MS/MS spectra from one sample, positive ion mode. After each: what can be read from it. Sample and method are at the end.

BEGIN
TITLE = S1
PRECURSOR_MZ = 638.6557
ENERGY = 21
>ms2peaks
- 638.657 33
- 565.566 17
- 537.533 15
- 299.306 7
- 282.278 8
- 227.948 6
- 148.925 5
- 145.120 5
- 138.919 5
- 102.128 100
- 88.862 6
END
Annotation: Candidate ion formulas, none certain: C40H84N3O2+ 0.45. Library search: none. Elutes at 16.9 min.

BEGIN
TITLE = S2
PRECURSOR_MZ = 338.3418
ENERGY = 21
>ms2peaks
- 338.342 100 precursor
- 321.315 1 C22H41O+
- 303.304 1 C22H39+
- 256.263 8 C16H34NO+
- 83.085 1 C6H11+
- 57.070 1 C4H9+
END
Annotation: Likely formula C22H43NO ([M+H]+, ion C22H44NO+). (p = 0.75). Elutes at 16.8 min.
Chance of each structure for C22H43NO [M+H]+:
  N-cyclohexylhexadecanamide, CCCCCCCCCCCCCCCC(=O)NC1CCCCC1 0.11
  other 0.89

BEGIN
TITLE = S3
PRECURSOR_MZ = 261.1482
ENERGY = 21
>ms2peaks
- 149.023 100 C8H5O3+
- 80.977 70
END
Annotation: Ion formula probably C16H21O3+. Another ion of the same compound would help confirm this. (p = 0.89). Elutes at 16.8 min.

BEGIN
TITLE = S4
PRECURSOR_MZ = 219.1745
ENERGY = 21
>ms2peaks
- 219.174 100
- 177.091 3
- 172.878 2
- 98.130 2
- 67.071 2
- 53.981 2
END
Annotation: Ion formula probably C15H23O+. A better scan would help confirm this. Elutes at 16.9 min.

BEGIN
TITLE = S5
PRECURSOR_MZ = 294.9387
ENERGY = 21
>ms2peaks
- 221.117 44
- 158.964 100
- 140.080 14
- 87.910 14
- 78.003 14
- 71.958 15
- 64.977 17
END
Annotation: Reads as inorganic or metal-containing ion. (p = 0.80). Elutes at 16.9 min.

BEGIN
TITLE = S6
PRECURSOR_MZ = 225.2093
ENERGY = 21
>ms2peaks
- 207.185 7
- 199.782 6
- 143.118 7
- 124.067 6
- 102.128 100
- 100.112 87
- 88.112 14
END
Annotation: No formula scored well. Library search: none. The spectrum may be mixed. Elutes at 16.8 min.

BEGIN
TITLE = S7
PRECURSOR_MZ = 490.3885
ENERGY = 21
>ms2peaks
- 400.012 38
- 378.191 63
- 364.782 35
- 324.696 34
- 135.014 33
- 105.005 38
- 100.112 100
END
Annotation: Ion formula probably C30H52NO4+. A better scan would help confirm this. Much of the strong signal is not assigned to this ion. Elutes at 16.9 min.

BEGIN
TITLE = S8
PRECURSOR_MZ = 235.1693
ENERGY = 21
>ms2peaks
- 235.169 100 precursor
- 179.106 1 C11H15O2+
- 57.070 1 C4H9+
END
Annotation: [M+H]+ of C15H22O2; a weak lead is 3,5-Ditert-butyl-4-hydroxybenzaldehyde, CC(C)(C)c1cc(C=O)cc(C(C)(C)C)c1O or something close to it. (p = 0.59). Elutes at 16.8 min.
Chance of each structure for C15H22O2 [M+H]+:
  3,5-Ditert-butyl-4-hydroxybenzaldehyde, CC(C)(C)c1cc(C=O)cc(C(C)(C)C)c1O 0.44
  3,5-Di-tert-butylsalicylaldehyde, CC(C)(C)c1cc(C=O)c(O)c(C(C)(C)C)c1 0.06
  other 0.50

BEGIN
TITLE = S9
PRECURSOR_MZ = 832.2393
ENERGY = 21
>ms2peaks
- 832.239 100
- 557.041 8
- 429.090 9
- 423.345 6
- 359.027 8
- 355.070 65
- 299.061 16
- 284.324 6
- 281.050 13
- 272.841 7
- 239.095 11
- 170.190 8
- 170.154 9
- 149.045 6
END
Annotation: No formula scored well. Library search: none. Elutes at 16.8 min.

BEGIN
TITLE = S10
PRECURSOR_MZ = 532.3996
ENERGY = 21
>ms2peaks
- 142.123 100 C8H16NO+
- 110.008 23 CH4NO5+
- 97.916 20
- 78.101 21
- 75.093 25
- 61.913 21
END
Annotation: Ion formula probably C32H54NO5+. (p = 0.51) The spectrum may be mixed. Elutes at 16.9 min.

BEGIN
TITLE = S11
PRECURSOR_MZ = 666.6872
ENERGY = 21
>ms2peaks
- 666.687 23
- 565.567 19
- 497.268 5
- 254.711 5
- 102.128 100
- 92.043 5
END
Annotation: Candidate ion formulas, none certain: C42H88N3O2+ 0.33. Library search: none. Elutes at 16.8 min.

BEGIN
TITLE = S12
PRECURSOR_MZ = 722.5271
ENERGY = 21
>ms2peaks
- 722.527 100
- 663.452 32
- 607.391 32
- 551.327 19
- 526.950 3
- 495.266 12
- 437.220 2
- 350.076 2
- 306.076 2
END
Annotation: Candidate ion formulas, none certain: C45H73NO4P+ 0.29. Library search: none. Elutes at 16.8 min.

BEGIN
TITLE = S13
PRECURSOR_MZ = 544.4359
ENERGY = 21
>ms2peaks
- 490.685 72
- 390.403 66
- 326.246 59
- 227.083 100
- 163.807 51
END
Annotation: Ion formula probably C34H58NO4+. Elutes at 16.8 min.

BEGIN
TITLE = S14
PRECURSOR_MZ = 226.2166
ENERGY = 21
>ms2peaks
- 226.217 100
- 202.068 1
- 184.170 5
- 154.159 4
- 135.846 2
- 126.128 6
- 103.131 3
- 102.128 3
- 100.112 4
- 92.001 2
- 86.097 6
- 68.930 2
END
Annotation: Losses from the precursor: C3H6 to 184.170. No formula scored well. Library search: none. Elutes at 16.8 min.

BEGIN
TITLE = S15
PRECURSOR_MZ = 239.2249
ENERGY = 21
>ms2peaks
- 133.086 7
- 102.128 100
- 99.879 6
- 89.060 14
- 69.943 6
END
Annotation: No formula scored well. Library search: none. Elutes at 16.8 min.

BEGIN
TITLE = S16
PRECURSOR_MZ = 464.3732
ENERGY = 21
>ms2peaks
- 464.373 9 precursor
- 391.284 3
- 149.023 2
- 74.096 100 C4H12N+
- 57.070 2
END
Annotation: Ion formula probably C28H50NO4+. (p = 0.78). Elutes at 16.8 min.

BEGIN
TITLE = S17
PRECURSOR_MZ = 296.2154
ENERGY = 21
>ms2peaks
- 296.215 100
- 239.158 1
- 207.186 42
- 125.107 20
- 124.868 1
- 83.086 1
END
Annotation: Candidate ion formulas, none certain: C16H30N3S+ 0.85. If C16H30N3S+: fragment formulas: 207.186 C13H23N2+, 125.107 C7H13N2+. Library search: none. Elutes at 16.8 min.

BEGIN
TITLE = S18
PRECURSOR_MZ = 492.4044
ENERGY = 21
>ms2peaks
- 492.404 8 precursor
- 463.761 1
- 391.284 2
- 332.358 1
- 297.856 1
- 228.894 1
- 142.959 1
- 123.857 1
- 102.128 100 C6H16N+
- 93.116 1
- 90.971 1
- 87.914 1
- 85.101 4 C6H13+
- 63.924 1
END
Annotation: [M+H]+ of C30H53NO4; best candidate, uncertain: CCCCCCNC(=O)CCC(C)C1CCC2C3C(O)CC4CC(O)CCC4(C)C3CC(O)C12C. (p = 0.51). Elutes at 16.9 min.
Chance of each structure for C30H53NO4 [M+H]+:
  CCCCCCNC(=O)CCC(C)C1CCC2C3C(O)CC4CC(O)CCC4(C)C3CC(O)C12C 0.51
  CCCCCCNC(=O)CCC(C)C1CCC2C3C(O)C(O)C4CC(O)CCC4(C)C3CCC12C (in silico) 0.04
  other 0.45

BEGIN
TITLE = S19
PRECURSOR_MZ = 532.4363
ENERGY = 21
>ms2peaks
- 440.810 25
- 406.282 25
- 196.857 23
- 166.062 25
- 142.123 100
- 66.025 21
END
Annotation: Candidate ion formulas, none certain: C33H58NO4+ 0.13. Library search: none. The spectrum may be mixed. Elutes at 16.8 min.

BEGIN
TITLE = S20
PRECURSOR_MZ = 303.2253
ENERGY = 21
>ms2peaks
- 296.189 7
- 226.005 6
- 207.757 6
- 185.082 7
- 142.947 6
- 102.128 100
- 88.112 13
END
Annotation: No formula scored well. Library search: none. Elutes at 16.9 min.

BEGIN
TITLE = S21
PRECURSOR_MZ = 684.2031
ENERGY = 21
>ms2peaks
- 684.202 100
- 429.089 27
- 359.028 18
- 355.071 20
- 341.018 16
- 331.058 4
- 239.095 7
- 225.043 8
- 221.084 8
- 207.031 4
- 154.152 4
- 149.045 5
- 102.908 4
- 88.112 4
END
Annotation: Reads as siloxane background ion. (p = 0.95). Elutes at 16.8 min.

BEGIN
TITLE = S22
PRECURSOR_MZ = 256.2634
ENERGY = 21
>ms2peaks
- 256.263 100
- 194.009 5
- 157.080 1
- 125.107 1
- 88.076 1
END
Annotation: Ion formula C16H34NO+; adduct and structure open. May be an in-source fragment. The spectrum may be mixed. Elutes at 16.9 min.

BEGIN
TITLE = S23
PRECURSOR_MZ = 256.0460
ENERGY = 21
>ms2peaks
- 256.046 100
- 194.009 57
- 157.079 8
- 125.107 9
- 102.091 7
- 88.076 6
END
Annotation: Candidate ion formulas, none certain: C11H14NO2S2+ 0.42. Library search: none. The spectrum may be mixed. Elutes at 16.8 min.

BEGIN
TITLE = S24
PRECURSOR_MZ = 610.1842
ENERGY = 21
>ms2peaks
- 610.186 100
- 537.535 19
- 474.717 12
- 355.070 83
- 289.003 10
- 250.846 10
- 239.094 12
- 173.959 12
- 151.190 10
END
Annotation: Reads as siloxane background ion. A better scan would help confirm this. (p = 0.93). Elutes at 16.8 min.

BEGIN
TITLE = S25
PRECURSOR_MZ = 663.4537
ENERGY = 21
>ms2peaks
- 663.453 100 precursor
- 608.395 3
- 607.391 48 C38H56O4P+
- 552.333 2
- 551.328 60 C34H48O4P+
- 496.268 2
- 495.266 54 C30H40O4P+
- 441.423 1
- 439.202 6 C26H32O4P+
- 296.181 1
- 263.001 1
- 206.219 1
END
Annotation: [M+H]+ of C42H63O4P, probably Tris(2,4-di-tert-butylphenyl)phosphate, CC(C)(C)c1ccc(OP(=O)(Oc2ccc(C(C)(C)C)cc2C(C)(C)C)Oc2ccc(C(C)(C)C)cc2C(C)(C)C)c(C(C)(C)C)c1. Class: Organic phosphoric acids and derivatives. (p = 0.81). Elutes at 16.8 min.
Chance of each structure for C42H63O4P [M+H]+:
  Tris(2,4-di-tert-butylphenyl)phosphate, CC(C)(C)c1ccc(OP(=O)(Oc2ccc(C(C)(C)C)cc2C(C)(C)C)Oc2ccc(C(C)(C)C)cc2C(C)(C)C)c(C(C)(C)C)c1 0.81
  other 0.19

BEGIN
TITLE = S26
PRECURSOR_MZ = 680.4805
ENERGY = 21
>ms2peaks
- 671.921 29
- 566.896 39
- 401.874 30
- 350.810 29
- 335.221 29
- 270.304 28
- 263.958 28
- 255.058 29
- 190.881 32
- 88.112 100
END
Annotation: Ion formula C42H67NO4P+; adduct and structure open. Another ion of the same compound would help confirm this. Much of the strong signal is not assigned to this ion. Elutes at 16.9 min.

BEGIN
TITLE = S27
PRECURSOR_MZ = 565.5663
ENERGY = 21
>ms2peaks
- 565.567 100 precursor
- 335.794 2
- 327.337 22 C20H43N2O+
- 310.310 28 C20H40NO+
- 309.327 11 C20H41N2+
- 299.306 18 C18H39N2O+
- 282.297 4
- 282.279 27 C18H36NO+
- 281.296 14 C18H37N2+
- 232.880 2
- 165.137 3
- 160.129 3
END
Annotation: Likely N-[2-(hexadecanoylamino)ethyl]octadecanamide, CCCCCCCCCCCCCCCCCC(=O)NCCNC(=O)CCCCCCCCCCCCCCC or a close isomer (C36H72N2O2, [M+H]+). (p = 0.72). Elutes at 16.8 min.
Chance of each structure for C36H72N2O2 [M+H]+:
  N-[2-(hexadecanoylamino)ethyl]octadecanamide, CCCCCCCCCCCCCCCCCC(=O)NCCNC(=O)CCCCCCCCCCCCCCC 0.72
  other 0.28

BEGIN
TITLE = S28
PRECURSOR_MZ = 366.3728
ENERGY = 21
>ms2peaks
- 366.373 100 precursor
- 284.295 8 C18H38NO+
- 238.850 1
- 139.831 1
- 81.986 1
- 70.022 1
END
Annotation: Ion formula probably C24H48NO+. (p = 0.71). Elutes at 16.8 min.
Chance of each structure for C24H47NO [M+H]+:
  N-cyclohexyloctadecanamide, CCCCCCCCCCCCCCCCCC(=O)NC1CCCCC1 0.14
  other 0.86

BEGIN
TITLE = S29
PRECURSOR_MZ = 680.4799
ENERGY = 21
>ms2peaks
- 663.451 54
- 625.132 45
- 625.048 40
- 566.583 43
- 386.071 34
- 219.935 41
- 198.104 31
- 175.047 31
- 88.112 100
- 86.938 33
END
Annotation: Ion formula C42H67NO4P+; adduct and structure open. Another ion of the same compound would help confirm this. Much of the strong signal is not assigned to this ion. Elutes at 16.8 min.

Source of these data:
Source: Homo sapiens; human cytomegalovirus
MS platform: Thermo Orbitrap Exploris 240
Study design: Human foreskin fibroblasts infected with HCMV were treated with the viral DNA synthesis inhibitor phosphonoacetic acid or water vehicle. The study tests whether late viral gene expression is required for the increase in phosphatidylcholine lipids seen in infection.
Treatment: HCMV infection with vehicle (water)
Strain: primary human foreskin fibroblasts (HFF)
Material: cultured primary fibroblast cells
Method: positive mode, reversed phase C18
Time: 72 hours post infection
Dataset: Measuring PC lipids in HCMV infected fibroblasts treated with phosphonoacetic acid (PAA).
